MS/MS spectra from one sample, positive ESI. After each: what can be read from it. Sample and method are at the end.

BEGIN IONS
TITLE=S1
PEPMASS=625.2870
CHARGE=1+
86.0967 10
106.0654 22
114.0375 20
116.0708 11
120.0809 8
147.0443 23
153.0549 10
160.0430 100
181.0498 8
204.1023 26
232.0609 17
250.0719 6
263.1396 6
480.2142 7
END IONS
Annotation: Ion formula probably C30H42N4NaO9+. Another ion of the same compound would help confirm this. Much of the strong signal is not assigned to this ion. RT = 207 s

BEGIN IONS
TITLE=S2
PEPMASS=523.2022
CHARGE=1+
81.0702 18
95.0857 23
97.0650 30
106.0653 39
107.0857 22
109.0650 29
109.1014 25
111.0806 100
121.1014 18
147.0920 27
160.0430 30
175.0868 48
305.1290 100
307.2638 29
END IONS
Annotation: By mass alone: 147.0920 C9H11N2+, 121.1014 C9H13+, 111.0806 C7H11O+, 109.1014 C8H13+, 109.0650 C7H9O+, 107.0857 C8H11+, 106.0653 C7H8N+, 97.0650 C6H9O+, 95.0857 C7H11+, 81.0702 C6H9+. Candidate ion formulas, none certain: C35H27N2O3+ (90% of fragment height). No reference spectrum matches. RT = 208 s

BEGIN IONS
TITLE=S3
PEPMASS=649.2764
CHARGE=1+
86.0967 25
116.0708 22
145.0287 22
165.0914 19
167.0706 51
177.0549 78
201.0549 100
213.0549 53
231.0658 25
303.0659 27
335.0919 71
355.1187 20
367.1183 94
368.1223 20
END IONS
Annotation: Ion C35H41N2O10+, likely [M+H]+ of C35H40N2O10; structure open. Confidence 0.83. RT = 209 s.
Peak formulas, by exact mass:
  86.0967 = C5H12N+
  116.0708 = C5H10NO2+
  145.0287 = C9H5O2+
  165.0914 = C10H13O2+
  167.0706 = C9H11O3+
  177.0549 = C10H9O3+
  201.0549 = C12H9O3+
  213.0549 = C13H9O3+
  231.0658 = C13H11O4+
  303.0659 = C19H11O4+
  335.0919 = C20H15O5+
  355.1187 = C20H19O6+
  367.1183 = C21H19O6+
Candidates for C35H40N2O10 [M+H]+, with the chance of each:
  COc1cc(C=CC(=O)NCCCCNC(=O)C=Cc2cc(OC)c3c(c2)C(CO)C(c2cc(OC)c(O)c(OC)c2)O3)ccc1O (in silico) (10%)
  not listed (90%)

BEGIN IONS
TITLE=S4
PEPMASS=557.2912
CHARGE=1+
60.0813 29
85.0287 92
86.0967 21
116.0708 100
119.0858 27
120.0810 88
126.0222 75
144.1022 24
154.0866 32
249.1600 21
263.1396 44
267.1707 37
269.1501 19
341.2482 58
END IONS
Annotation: By mass alone: 154.0866 C8H12NO2+, 144.1022 C7H14NO2+, 120.0810 C8H10N+, 119.0858 C9H11+, 116.0708 C5H10NO2+, 86.0967 C5H12N+, 85.0287 C4H5O2+, 60.0813 C3H10N+. Formula: undetermined. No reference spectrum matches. RT = 210 s

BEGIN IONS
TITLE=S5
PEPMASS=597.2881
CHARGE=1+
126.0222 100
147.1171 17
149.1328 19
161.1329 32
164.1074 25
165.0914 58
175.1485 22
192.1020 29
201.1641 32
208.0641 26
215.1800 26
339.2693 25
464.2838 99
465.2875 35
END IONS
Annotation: Likely Taurochenodeoxycholic acid 3-sulfate, CC(CCC(=O)NCCS(=O)(=O)O)C1CCC2C3C(O)CC4CC(OS(=O)(=O)O)CCC4(C)C3CCC12C or a close isomer (C26H45NO9S2, [M+NH4]+). Confidence 0.86. RT = 210 s.
Peak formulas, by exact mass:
  126.0222 = C2H8NO3S+
  147.1171 = C11H15+
  149.1328 = C11H17+
  161.1329 = C12H17+
  164.1074 = C10H14NO+
  165.0914 = C10H13O2+
  175.1485 = C13H19+
  192.1020 = C11H14NO2+
  201.1641 = C15H21+
  208.0641 = C7H14NO4S+
  215.1800 = C16H23+
  339.2693 = C24H35O+
Candidates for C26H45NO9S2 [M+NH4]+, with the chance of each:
  Taurochenodeoxycholic acid 3-sulfate, CC(CCC(=O)NCCS(=O)(=O)O)C1CCC2C3C(O)CC4CC(OS(=O)(=O)O)CCC4(C)C3CCC12C (36%)
  Taurochenodeoxycholic acid 7-sulfate, CC(CCC(=O)NCCS(=O)(=O)O)C1CCC2C3C(OS(=O)(=O)O)CC4CC(O)CCC4(C)C3CCC12C (12%)
  taurodeoxycholic acid 3-sulfate, CC(CCC(=O)NCCS(=O)(=O)O)C1CCC2C3CCC4CC(OS(=O)(=O)O)CCC4(C)C3CC(O)C12C (9%)
  not listed (43%)

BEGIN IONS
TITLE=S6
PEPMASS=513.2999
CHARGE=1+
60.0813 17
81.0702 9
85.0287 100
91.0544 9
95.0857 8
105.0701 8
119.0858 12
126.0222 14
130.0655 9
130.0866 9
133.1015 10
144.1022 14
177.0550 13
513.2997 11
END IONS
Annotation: Ion formula probably C26H45N2O6S+. Another ion of the same compound would help confirm this. Confidence 0.71. RT = 210 s.
Peak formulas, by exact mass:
  60.0813 = C3H10N+
  81.0702 = C6H9+
  85.0287 = C4H5O2+
  91.0544 = C7H7+
  95.0857 = C7H11+
  105.0701 = C8H9+
  119.0858 = C9H11+
  126.0222 = C2H8NO3S+
  130.0655 = C9H8N+
  130.0866 = C6H12NO2+
  133.1015 = C10H13+
  144.1022 = C7H14NO2+
  177.0550 = C10H9O3+
  513.2997 = C26H45N2O6S+ (precursor)

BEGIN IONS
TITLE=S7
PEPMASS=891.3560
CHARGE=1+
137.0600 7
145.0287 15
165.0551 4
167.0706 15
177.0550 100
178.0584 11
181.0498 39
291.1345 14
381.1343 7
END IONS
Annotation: By mass alone: 167.0706 C9H11O3+, 137.0600 C8H9O2+. Formula: undetermined. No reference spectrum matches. RT = 211 s

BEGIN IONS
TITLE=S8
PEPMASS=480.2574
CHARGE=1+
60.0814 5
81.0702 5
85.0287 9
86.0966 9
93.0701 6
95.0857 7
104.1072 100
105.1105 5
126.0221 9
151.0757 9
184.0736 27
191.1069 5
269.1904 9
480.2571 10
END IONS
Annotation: Ion C23H39NNaO8+, likely [M+Na]+ of C23H39NO8; structure open. Another ion of the same compound would help confirm this. Confidence 0.86. RT = 212 s.
Peak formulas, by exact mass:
  60.0814 = C3H10N+
  81.0702 = C6H9+
  85.0287 = C4H5O2+
  86.0966 = C5H12N+
  93.0701 = C7H9+
  95.0857 = C7H11+
  104.1072 = C5H14NO+
  151.0757 = C9H11O2+
  184.0736 = C10H11NNaO+
  191.1069 = C12H15O2+
  480.2571 = C23H39NNaO8+ (precursor)

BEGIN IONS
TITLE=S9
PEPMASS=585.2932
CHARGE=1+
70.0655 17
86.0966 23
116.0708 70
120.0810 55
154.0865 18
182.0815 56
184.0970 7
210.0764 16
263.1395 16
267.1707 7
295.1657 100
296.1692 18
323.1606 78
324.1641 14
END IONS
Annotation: Ion C30H41N4O8+, likely [M+H]+ of C30H40N4O8; structure open. Confidence 0.76. RT = 212 s.
Peak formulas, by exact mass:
  70.0655 = C4H8N+
  86.0966 = C5H12N+
  116.0708 = C5H10NO2+
  120.0810 = C8H10N+
  154.0865 = C8H12NO2+
  182.0815 = C9H12NO3+
  184.0970 = C9H14NO3+
  210.0764 = C10H12NO4+
  263.1395 = C14H19N2O3+
  267.1707 = C14H23N2O3+
  295.1657 = C15H23N2O4+
  323.1606 = C16H23N2O5+

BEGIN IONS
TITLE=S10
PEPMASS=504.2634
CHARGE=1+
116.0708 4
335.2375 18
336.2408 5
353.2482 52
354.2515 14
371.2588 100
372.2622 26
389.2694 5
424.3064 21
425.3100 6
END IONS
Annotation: Ion formula probably C24H42NO8S+. RT = 213 s

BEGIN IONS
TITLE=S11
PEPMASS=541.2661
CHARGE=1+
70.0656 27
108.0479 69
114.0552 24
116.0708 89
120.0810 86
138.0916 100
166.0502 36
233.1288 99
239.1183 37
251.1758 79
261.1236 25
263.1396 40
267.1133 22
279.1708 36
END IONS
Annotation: By mass alone: 138.0916 C8H12NO+, 120.0810 C8H10N+, 116.0708 C5H10NO2+, 114.0552 C5H8NO2+, 70.0656 C4H8N+. Candidate ion formulas, none certain: C28H37N4O7+ (93% of fragment height). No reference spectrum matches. RT = 213 s

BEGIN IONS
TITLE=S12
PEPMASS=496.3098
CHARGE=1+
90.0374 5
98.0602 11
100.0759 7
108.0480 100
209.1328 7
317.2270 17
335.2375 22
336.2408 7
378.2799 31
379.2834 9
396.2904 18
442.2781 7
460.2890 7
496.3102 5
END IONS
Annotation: [M+H]+ of C27H45NO5S; best candidate, uncertain: CC(CCC(=O)NCCS(C)=O)C1CCC2C3C(=O)CC4CC(O)CCC4(C)C3CC(O)C12C. Likely class: Steroids and steroid derivatives. Confidence 0.65. RT = 214 s.
Peak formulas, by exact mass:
  90.0374 = C3H8NS+
  98.0602 = C5H8NO+
  100.0759 = C5H10NO+
  108.0480 = C3H10NOS+
  209.1328 = C16H17+
  317.2270 = C24H29+ loss of C3H17NO5S
  335.2375 = C24H31O+ loss of C3H15NO4S
  378.2799 = C26H36NO+ loss of CH10O4S
  396.2904 = C26H38NO2+ loss of CH8O3S
  442.2781 = C27H40NO2S+ loss of 3 H2O
  460.2890 = C27H42NO3S+ loss of 2 H2O
  496.3102 = C27H46NO5S+ (precursor)
Candidates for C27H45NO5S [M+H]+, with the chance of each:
  CC(CCC(=O)NCCS(C)=O)C1CCC2C3C(=O)CC4CC(O)CCC4(C)C3CC(O)C12C (65%)
  not listed (35%)

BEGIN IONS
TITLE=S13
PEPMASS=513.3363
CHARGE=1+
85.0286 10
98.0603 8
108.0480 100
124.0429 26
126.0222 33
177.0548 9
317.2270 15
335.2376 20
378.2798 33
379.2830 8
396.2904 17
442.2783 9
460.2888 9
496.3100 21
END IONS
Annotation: Ion formula probably C27H49N2O5S+. Confidence 0.51. RT = 214 s.
Peak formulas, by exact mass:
  85.0286 = C4H5O2+
  98.0603 = C5H8NO+
  108.0480 = C3H10NOS+
  124.0429 = C3H10NO2S+
  126.0222 = C2H8NO3S+
  177.0548 = C10H9O3+
  378.2798 = C26H36NO+ loss of CH13NO4S
  396.2904 = C26H38NO2+ loss of CH11NO3S
  442.2783 = C27H40NO2S+ loss of H9NO3
  460.2888 = C27H42NO3S+ loss of 2 H2O + NH3
  496.3100 = C27H46NO5S+ loss of NH3
Candidates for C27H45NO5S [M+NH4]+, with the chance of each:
  CC(CCC(=O)NCCS(=O)(=O)O)C1CCC2C3CCC4CC(C=O)CCC4(C)C3CCC12C (in silico) (12%)
  not listed (88%)

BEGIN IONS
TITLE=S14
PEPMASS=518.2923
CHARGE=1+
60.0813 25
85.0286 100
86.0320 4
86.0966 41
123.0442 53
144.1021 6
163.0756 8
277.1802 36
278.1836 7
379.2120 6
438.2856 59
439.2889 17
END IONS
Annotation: [M+Na]+ of C27H45NO5S; best candidate, uncertain: CC(CCC(=O)NCCS(C)=O)C1CCC2C3C(=O)CC4CC(O)CCC4(C)C3CC(O)C12C. Another ion of the same compound would help confirm this. Confidence 0.63. RT = 214 s.
Peak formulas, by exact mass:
  60.0813 = C3H10N+
  85.0286 = C4H5O2+
  86.0966 = C5H12N+
  123.0442 = C7H7O2+
  144.1021 = C7H14NO2+
  163.0756 = C10H11O2+
  277.1802 = C17H25O3+

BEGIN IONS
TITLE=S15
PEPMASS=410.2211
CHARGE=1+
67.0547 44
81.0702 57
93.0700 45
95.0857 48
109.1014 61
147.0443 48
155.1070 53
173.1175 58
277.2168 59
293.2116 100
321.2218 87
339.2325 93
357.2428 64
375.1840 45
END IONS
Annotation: Ion formula probably C18H36NO7S+. This scan alone may not settle the call. Confidence 0.76. RT = 215 s.
Peak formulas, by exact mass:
  67.0547 = C5H7+
  81.0702 = C6H9+
  93.0700 = C7H9+
  95.0857 = C7H11+
  109.1014 = C8H13+
  147.0443 = C9H7O2+
  155.1070 = C9H15O2+
  173.1175 = C9H17O3+
  375.1840 = C18H31O6S+ loss of H2O + NH3

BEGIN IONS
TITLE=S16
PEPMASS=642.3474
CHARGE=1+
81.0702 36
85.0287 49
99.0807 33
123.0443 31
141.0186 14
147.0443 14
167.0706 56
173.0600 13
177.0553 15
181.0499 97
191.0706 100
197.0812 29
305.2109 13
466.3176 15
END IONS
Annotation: Candidate ion formulas, none certain: C36H52NO7S+ (100% of fragment height); C30H53NNaO12+ (100% of fragment height). Under C36H52NO7S+: assigned ions: 466.3176 C26H44NO6+, 305.2109 C19H29O3+, 197.0812 C10H13O4+, 191.0706 C11H11O3+, 181.0499 C9H9O4+, 177.0553 C10H9O3+, 173.0600 C11H9O2+, 167.0706 C9H11O3+, 147.0443 C9H7O2+, 141.0186 C6H5O4+, 123.0443 C7H7O2+, 99.0807 C6H11O+, 85.0287 C4H5O2+, 81.0702 C6H9+. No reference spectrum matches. RT = 217 s

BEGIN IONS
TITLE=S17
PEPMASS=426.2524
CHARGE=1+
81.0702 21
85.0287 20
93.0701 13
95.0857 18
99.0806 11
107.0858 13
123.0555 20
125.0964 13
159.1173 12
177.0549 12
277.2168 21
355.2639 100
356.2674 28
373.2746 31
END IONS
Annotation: By mass alone: 159.1173 C12H15+, 125.0964 C8H13O+, 123.0555 C6H7N2O+, 107.0858 C8H11+, 99.0806 C6H11O+, 95.0857 C7H11+, 93.0701 C7H9+, 85.0287 C4H5O2+, 81.0702 C6H9+. Formula: undetermined. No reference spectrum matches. RT = 217 s

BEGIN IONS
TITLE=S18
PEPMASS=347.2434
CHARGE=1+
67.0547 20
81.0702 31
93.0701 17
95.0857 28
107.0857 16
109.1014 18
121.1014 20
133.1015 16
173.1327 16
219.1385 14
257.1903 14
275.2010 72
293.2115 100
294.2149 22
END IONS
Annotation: Ion C18H35O6+, likely [M+H]+ of C18H34O6; structure open. Confidence 0.99. RT = 218 s.
Peak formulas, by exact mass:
  67.0547 = C5H7+
  81.0702 = C6H9+
  93.0701 = C7H9+
  95.0857 = C7H11+
  107.0857 = C8H11+
  109.1014 = C8H13+
  121.1014 = C9H13+
  133.1015 = C10H13+
  173.1327 = C13H17+ loss of C5H18O6
  257.1903 = C18H25O+ loss of H10O5
  275.2010 = C18H27O2+ loss of H8O4
  293.2115 = C18H29O3+ loss of 3 H2O
Candidates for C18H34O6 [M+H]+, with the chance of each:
  Phloionic acid, O=C(O)CCCCCCCC(O)C(O)CCCCCCCC(=O)O (30%)
  not listed (70%)

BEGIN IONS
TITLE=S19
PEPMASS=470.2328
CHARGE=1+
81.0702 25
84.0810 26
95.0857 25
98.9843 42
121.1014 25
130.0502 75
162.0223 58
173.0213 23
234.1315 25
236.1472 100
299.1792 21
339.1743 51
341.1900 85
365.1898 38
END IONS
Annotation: Ion formula probably C22H36N3O6S+. Confidence 0.54. RT = 218 s.
Peak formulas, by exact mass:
  81.0702 = C6H9+
  84.0810 = C5H10N+
  95.0857 = C7H11+
  121.1014 = C9H13+
  130.0502 = C5H8NO3+
  162.0223 = C5H8NO3S+
  234.1315 = C14H20NS+
  236.1472 = C14H22NS+
  299.1792 = C15H27N2O2S+ loss of C7H9NO4
  339.1743 = C17H27N2O3S+ loss of C5H9NO3
  341.1900 = C17H29N2O3S+ loss of C5H7NO3
  365.1898 = C19H29N2O3S+ loss of C3H7NO3

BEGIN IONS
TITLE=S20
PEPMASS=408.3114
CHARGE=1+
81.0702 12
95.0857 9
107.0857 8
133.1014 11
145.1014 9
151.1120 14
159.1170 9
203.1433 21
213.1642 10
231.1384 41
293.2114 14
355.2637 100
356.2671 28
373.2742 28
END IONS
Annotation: [M+NH4]+ of C24H38O4; a weak lead is 7alpha-hydroxy-3-oxo-5beta-cholan-24-oate, CC(CCC(=O)O)C1CCC2C3C(O)CC4CC(=O)CCC4(C)C3CCC12C or something close to it. Confidence 0.66. RT = 218 s.
Peak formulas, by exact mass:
  81.0702 = C6H9+
  95.0857 = C7H11+
  107.0857 = C8H11+
  133.1014 = C10H13+
  145.1014 = C11H13+
  151.1120 = C10H15O+
  159.1170 = C12H15+
  203.1433 = C14H19O+
  213.1642 = C16H21+ loss of C8H21NO4
  293.2114 = C18H29O3+ loss of C6H13NO
  355.2637 = C24H35O2+ loss of 2 H2O + NH3
  373.2742 = C24H37O3+ loss of H2O + NH3
Candidates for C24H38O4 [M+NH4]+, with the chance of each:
  Apocholic acid, CC(CCC(=O)O)C1CCC2=C3CCC4CC(O)CCC4(C)C3CC(O)C21C (30%)
  7alpha-hydroxy-3-oxo-5beta-cholan-24-oate, CC(CCC(=O)O)C1CCC2C3C(O)CC4CC(=O)CCC4(C)C3CCC12C (12%)
  not listed (58%)

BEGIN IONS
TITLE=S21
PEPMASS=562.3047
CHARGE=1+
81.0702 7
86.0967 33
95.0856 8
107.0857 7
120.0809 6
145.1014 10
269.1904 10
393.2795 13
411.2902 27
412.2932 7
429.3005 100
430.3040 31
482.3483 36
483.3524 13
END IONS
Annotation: Ion formula probably C27H48NO9S+. RT = 219 s

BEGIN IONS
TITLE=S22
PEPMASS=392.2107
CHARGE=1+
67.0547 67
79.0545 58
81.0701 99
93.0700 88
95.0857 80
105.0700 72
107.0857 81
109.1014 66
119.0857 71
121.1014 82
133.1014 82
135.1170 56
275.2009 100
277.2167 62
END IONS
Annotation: Ion C18H34NO6S+, likely [M+NH4]+ of C18H30O6S; structure open. Confidence 0.72. RT = 219 s.
Peak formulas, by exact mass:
  67.0547 = C5H7+
  79.0545 = C6H7+
  81.0701 = C6H9+
  93.0700 = C7H9+
  95.0857 = C7H11+
  105.0700 = C8H9+
  107.0857 = C8H11+
  109.1014 = C8H13+
  119.0857 = C9H11+
  121.1014 = C9H13+
  133.1014 = C10H13+
  135.1170 = C10H15+

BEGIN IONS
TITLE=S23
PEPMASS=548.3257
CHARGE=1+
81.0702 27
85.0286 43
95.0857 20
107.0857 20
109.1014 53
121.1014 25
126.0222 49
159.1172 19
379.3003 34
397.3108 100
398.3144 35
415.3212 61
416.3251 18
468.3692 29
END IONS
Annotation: Ion C27H50NO8S+, likely [M+H]+ of C27H49NO8S; structure open. Confidence 0.76. RT = 219 s.
Peak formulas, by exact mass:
  81.0702 = C6H9+
  85.0286 = C4H5O2+
  95.0857 = C7H11+
  107.0857 = C8H11+
  109.1014 = C8H13+
  121.1014 = C9H13+
  126.0222 = C2H8NO3S+
  159.1172 = C12H15+
  468.3692 = C27H50NO5+ loss of SO3

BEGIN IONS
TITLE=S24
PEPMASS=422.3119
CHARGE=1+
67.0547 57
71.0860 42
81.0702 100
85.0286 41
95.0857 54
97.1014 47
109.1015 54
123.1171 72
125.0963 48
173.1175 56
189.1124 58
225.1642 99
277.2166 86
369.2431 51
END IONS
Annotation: Probably MG 18:1;O3, C21H40O7, as [M+NH4]+. Confidence 0.82. RT = 219 s.
Peak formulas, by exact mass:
  67.0547 = C5H7+
  71.0860 = C5H11+
  81.0702 = C6H9+
  85.0286 = C4H5O2+
  95.0857 = C7H11+
  97.1014 = C7H13+
  109.1015 = C8H13+
  123.1171 = C9H15+
  125.0963 = C8H13O+
  173.1175 = C9H17O3+
  189.1124 = C9H17O4+
  225.1642 = C17H21+ loss of C4H23NO7
  277.2166 = C18H29O2+ loss of C3H15NO5

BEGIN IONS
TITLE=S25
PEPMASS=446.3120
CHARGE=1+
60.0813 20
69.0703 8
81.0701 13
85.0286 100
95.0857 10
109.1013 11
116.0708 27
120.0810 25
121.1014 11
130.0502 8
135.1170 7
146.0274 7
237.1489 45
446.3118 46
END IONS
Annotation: Ion formula probably C23H44NO7+. Another ion of the same compound would help confirm this. Confidence 0.86. RT = 220 s.
Peak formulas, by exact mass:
  60.0813 = C3H10N+
  69.0703 = C5H9+
  81.0701 = C6H9+
  85.0286 = C4H5O2+
  95.0857 = C7H11+
  109.1013 = C8H13+
  116.0708 = C5H10NO2+
  120.0810 = C8H10N+
  121.1014 = C9H13+
  130.0502 = C5H8NO3+
  135.1170 = C10H15+
  237.1489 = C14H21O3+
  446.3118 = C23H44NO7+ (precursor)

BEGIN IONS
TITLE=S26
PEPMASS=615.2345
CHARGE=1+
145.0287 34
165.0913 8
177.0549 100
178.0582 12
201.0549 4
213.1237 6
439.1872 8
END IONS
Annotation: Ion formula probably C34H35N2O9+. Confidence 0.66. RT = 220 s.
Peak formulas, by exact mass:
  145.0287 = C9H5O2+
  165.0913 = C10H13O2+
  177.0549 = C10H9O3+
  201.0549 = C12H9O3+
  213.1237 = C10H17N2O3+
  439.1872 = C24H27N2O6+ loss of C10H8O3

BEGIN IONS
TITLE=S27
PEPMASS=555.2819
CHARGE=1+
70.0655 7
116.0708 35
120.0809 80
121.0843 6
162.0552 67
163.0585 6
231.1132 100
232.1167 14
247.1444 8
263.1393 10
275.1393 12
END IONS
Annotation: Ion formula probably C29H39N4O7+. Confidence 0.87. RT = 221 s.
Peak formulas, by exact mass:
  70.0655 = C4H8N+
  116.0708 = C5H10NO2+
  120.0809 = C8H10N+
  162.0552 = C9H8NO2+
  231.1132 = C13H15N2O2+
  247.1444 = C14H19N2O2+
  263.1393 = C14H19N2O3+
  275.1393 = C15H19N2O3+

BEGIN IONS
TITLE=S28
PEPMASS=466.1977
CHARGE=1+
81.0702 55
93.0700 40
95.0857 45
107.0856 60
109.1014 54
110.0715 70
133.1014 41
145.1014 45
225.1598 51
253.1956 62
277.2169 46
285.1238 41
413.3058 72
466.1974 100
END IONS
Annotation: Ion formula probably C25H28N3O6+. The call may need more than this one scan. Confidence 0.53. RT = 221 s.
Peak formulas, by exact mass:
  81.0702 = C6H9+
  93.0700 = C7H9+
  95.0857 = C7H11+
  107.0856 = C8H11+
  109.1014 = C8H13+
  110.0715 = C5H8N3+
  133.1014 = C10H13+
  145.1014 = C11H13+
  225.1598 = C12H21N2O2+
  253.1956 = C19H25+
  285.1238 = C16H17N2O3+ loss of C9H11NO3
  466.1974 = C25H28N3O6+ (precursor)
Candidates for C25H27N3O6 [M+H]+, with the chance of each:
  Uroerythrin, C=CC1=C(C)C(=O)N=C1C=c1[nH]c(=Cc2[nH]c(O)c(C)c2CCC(=O)O)c(CCC(=O)O)c1C (11%)
  C=CC1=C(C)C(=Cc2[nH]c(C=C3NC(=O)C(C)=C3CCC(=O)O)c(CCC(=O)O)c2C)NC1=O (10%)
  not listed (79%)

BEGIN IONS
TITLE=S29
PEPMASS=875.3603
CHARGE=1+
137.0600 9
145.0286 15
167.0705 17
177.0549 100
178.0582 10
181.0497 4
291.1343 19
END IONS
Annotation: By mass alone: 167.0705 C9H11O3+, 137.0600 C8H9O2+. Formula: undetermined. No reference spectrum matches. RT = 221 s

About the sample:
Source: Mus musculus
Mass spectrometer: Q Exactive
Method: C18 positive mode DDA Q Exactive
Material: feces
Dataset: Maternal Infant Mouse Antibiotics
Repository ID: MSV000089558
